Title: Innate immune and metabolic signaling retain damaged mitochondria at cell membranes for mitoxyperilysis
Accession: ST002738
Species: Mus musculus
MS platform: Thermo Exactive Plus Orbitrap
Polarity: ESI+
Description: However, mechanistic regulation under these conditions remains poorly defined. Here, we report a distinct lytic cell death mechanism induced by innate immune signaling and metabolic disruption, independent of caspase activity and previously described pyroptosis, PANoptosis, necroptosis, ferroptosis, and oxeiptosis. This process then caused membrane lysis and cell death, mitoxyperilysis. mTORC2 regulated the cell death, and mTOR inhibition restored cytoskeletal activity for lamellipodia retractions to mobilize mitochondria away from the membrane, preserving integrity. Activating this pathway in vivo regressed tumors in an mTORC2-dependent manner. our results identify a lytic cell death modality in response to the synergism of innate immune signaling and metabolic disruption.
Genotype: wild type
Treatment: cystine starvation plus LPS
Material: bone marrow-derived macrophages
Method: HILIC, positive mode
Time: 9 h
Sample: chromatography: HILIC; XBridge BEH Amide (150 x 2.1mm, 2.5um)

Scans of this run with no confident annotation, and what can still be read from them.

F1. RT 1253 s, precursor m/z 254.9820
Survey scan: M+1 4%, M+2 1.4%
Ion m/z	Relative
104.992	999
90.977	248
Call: Probably not a sample metabolite as such: salt cluster ion, C5H7O6Na4+.

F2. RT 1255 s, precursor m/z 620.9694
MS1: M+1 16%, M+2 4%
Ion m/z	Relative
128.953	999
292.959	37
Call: Likely inorganic or metal-containing ion.

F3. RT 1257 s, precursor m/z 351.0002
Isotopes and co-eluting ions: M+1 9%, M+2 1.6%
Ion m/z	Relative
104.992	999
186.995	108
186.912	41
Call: Probably not a sample metabolite as such: salt cluster ion, C8H12O8Na5+.

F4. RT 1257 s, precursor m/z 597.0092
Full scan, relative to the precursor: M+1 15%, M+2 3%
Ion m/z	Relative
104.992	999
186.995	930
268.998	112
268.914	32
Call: Probably not a sample metabolite as such: salt cluster ion, C14H21O14Na8+.

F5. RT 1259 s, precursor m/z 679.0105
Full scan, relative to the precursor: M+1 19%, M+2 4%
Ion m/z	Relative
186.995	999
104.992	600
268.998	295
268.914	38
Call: Probably not a sample metabolite as such: salt cluster ion, C16H24O16Na9+.

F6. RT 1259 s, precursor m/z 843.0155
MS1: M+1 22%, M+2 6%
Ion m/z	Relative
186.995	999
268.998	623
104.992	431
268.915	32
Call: Probably not a sample metabolite as such: salt cluster ion, C20H30O20Na11+.

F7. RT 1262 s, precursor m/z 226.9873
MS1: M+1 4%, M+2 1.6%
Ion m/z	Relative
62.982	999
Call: Probably not a sample metabolite as such: salt cluster ion, C4H7O5Na4+.

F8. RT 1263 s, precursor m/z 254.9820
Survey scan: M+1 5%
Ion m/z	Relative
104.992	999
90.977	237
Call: Probably not a sample metabolite as such: salt cluster ion, C5H7O6Na4+.

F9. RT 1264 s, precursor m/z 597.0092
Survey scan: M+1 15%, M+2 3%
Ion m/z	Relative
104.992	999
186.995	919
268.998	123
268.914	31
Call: Probably not a sample metabolite as such: salt cluster ion, C14H21O14Na8+.

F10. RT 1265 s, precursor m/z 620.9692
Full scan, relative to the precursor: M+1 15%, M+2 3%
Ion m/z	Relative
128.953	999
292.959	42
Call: Likely inorganic or metal-containing ion.

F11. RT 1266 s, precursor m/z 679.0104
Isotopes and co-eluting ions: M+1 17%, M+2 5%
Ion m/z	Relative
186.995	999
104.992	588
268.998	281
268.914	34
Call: Probably not a sample metabolite as such: salt cluster ion, C16H24O16Na9+.

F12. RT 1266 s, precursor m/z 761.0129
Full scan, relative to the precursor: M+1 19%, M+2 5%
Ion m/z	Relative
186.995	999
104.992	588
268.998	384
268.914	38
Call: Probably not a sample metabolite as such: salt cluster ion, C18H27O18Na10+.

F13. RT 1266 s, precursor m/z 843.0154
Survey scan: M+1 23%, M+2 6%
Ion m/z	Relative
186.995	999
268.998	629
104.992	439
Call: Probably not a sample metabolite as such: salt cluster ion, C20H30O20Na11+.

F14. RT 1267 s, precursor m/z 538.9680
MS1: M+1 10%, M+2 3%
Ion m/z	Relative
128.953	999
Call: Likely inorganic or metal-containing ion. A better scan would help confirm this.

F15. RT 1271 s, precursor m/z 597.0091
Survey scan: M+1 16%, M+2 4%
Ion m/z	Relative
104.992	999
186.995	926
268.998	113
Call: Probably not a sample metabolite as such: salt cluster ion, C14H21O14Na8+.

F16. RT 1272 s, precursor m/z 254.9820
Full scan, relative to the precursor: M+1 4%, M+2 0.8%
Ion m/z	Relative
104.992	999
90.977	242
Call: Probably not a sample metabolite as such: salt cluster ion, C5H7O6Na4+.

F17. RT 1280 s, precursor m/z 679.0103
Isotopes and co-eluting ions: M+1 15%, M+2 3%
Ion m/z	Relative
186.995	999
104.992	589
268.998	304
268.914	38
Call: Probably not a sample metabolite as such: salt cluster ion, C16H24O16Na9+.

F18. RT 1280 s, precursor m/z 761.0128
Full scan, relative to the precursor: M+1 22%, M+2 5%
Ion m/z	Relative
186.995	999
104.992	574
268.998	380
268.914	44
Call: Probably not a sample metabolite as such: salt cluster ion, C18H27O18Na10+.

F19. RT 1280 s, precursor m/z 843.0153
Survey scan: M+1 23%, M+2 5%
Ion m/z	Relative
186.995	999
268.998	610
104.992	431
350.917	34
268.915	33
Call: Probably not a sample metabolite as such: salt cluster ion, C20H30O20Na11+.

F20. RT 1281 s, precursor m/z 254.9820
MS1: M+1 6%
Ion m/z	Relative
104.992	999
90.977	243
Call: Probably not a sample metabolite as such: salt cluster ion, C5H7O6Na4+.

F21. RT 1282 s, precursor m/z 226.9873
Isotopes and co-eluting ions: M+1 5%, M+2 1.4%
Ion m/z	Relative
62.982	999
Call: Probably not a sample metabolite as such: salt cluster ion, C4H7O5Na4+.

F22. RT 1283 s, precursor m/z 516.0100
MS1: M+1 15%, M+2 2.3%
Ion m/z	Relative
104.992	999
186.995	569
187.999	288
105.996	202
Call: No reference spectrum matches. Ranked ion formulas (unconfirmed): C15H20NO13P2S+ (96% of fragment height).

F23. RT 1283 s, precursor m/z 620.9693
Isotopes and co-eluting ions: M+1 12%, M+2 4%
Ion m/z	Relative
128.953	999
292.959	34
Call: Likely inorganic or metal-containing ion.

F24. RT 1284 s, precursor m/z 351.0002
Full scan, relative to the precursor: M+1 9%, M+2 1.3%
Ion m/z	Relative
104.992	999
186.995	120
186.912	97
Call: Probably not a sample metabolite as such: salt cluster ion, C8H12O8Na5+.

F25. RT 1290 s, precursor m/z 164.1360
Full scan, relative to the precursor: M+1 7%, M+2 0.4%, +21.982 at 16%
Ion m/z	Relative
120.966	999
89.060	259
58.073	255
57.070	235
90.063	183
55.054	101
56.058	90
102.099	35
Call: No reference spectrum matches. No formula scored well.

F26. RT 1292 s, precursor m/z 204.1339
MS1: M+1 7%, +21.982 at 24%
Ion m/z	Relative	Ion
84.081	999	C5H10N+
129.102	741	C6H13N2O+
130.086	568	C6H12NO2+
147.113	343	C6H15N2O2+
138.055	148
204.134	139	C8H18N3O3+ precursor
126.055	133	C6H8NO2+
141.102	103	C7H13N2O+
84.044	92	C4H6NO+
187.108	87	C8H15N2O3+
Call: [M+H]+ of C8H17N3O3; a weak lead is GK dipeptide, NCCCCC(NC(=O)CN)C(=O)O or something close to it. Class: Carboxylic acids and derivatives.
Chance of each structure for C8H17N3O3 [M+H]+: GK dipeptide, NCCCCC(NC(=O)CN)C(=O)O 0.50; lysylglycine, NCCCCC(N)C(=O)NCC(=O)O 0.10; something else 0.40

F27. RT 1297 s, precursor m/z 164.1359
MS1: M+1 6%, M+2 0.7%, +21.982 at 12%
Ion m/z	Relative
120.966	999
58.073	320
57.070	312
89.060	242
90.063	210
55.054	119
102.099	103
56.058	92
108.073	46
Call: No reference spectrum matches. No formula scored well.

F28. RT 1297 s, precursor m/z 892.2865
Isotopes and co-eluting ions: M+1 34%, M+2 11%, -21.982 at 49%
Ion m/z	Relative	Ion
892.288	999	C32H55NNaO26+ precursor
671.199	145	C24H40NaO20+
874.277	94	C32H53NNaO25+
730.236	62	C26H45NNaO21+
791.241	59	C28H48NaO24+
689.208	51	C24H42NaO21+
568.184	43	C20H35NNaO16+
509.148	24
347.094	21	C12H20NaO10+
731.221	13
Call: [M+Na]+ of C32H55NO26; a weak lead is CC(=O)NC1C(O)OC(COC2OC(CO)C(OC3OC(CO)C(O)C(O)C3O)C(O)C2O)C(OC2OC(CO)C(O)C(O)C2OC2OC(CO)C(O)C(O)C2O)C1O or something close to it.
Chance of each structure for C32H55NO26 [M+Na]+: Man4GlcNAc-IV, CC(=O)NC1C(O)OC(CO)C(OC2OC(COC3OC(CO)C(O)C(O)C3O)C(O)C(OC3OC(CO)C(O)C(O)C3OC3OC(CO)C(O)C(O)C3O)C2O)C1O 0.18; CC(=O)NC1C(O)OC(CO)C(OC2OC(COC3OC(CO)C(O)C(O)C3OC3OC(CO)C(O)C(O)C3OC3OC(CO)C(O)C(O)C3O)C(O)C(O)C2O)C1O 0.12; Man4GlcNAc-II, CC(=O)NC1C(O)OC(CO)C(OC2OC(COC3OC(COC4OC(CO)C(O)C(O)C4O)C(O)C(O)C3O)C(O)C(OC3OC(CO)C(O)C(O)C3O)C2O)C1O 0.10; CC(=O)NC1C(O)OC(COC2OC(CO)C(OC3OC(CO)C(O)C(O)C3O)C(O)C2O)C(OC2OC(CO)C(O)C(O)C2OC2OC(CO)C(O)C(O)C2O)C1O 0.07; something else 0.53

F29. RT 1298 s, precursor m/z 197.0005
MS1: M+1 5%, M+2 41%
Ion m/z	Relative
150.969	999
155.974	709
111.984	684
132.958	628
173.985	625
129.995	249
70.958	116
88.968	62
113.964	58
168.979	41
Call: Likely inorganic or metal-containing ion.

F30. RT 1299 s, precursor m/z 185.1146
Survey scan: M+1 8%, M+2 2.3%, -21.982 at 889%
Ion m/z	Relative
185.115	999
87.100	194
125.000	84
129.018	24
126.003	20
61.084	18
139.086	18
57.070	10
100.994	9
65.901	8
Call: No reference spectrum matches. No formula scored well. Fragments with one fitting formula: 139.086 C7H11N2O+, 57.070 C4H9+.

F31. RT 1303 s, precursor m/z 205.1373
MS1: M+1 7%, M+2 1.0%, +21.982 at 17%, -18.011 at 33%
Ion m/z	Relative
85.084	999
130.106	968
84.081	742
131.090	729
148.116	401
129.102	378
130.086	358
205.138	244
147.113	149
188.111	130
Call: Ion formula C8H18N3O3+; adduct and structure open. The selected precursor is its M+1 isotope peak.

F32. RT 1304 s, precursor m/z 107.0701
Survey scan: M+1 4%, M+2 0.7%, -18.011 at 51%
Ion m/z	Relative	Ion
89.060	999	C4H9O2+
63.044	61	C2H7O2+
82.019	32
Call: Ion C4H11O3+, likely [M+H]+ of C4H10O3; structure open.
Chance of each structure for C4H10O3 [M+H]+: Diethylene glycol, OCCOCCO 0.39; 1,2,4-Butanetriol, OCCC(O)CO 0.13; 3-methoxypropane-1,2-diol, COCC(O)CO 0.08; something else 0.40

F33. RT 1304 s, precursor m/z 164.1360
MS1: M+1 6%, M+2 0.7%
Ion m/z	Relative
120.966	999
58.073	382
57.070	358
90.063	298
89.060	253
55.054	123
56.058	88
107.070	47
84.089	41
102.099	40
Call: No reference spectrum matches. No formula scored well.

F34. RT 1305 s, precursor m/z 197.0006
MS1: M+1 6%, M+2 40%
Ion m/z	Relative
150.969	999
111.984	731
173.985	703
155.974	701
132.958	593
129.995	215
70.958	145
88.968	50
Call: Likely inorganic or metal-containing ion.
